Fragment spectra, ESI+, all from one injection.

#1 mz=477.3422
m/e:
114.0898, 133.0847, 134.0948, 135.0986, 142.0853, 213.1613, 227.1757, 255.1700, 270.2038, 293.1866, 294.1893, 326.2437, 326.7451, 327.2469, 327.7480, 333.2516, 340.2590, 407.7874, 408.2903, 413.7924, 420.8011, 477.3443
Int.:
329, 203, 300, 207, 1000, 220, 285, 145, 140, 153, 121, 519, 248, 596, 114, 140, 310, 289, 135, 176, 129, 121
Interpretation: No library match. Formula: undetermined. Fragments with one fitting formula: 135.0986 C6H15O3+. Observed at 8.4 min.

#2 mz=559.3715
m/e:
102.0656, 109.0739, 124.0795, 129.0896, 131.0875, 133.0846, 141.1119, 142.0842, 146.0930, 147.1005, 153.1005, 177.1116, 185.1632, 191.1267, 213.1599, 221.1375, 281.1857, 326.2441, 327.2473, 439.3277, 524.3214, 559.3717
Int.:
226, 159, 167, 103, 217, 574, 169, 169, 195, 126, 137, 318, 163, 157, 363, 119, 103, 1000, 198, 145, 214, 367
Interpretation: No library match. Ranked ion formulas (unconfirmed): C32H51N2O6+, score 0.11. Observed at 8.9 min.

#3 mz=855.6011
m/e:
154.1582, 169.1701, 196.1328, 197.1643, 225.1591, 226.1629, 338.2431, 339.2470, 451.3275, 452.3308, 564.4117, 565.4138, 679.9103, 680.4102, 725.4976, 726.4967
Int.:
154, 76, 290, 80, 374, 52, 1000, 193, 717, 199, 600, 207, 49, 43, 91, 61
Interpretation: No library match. Formula: undetermined. Fragments with one fitting formula: 169.1701 C10H21N2+, 154.1582 C10H20N+. Observed at 10.8 min.

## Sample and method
Source: Xenorhabdus
MS platform: impact
Preparation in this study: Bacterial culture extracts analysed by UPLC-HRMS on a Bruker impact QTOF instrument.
Study: Xenorhabdus Photorhabdus GoetheUni
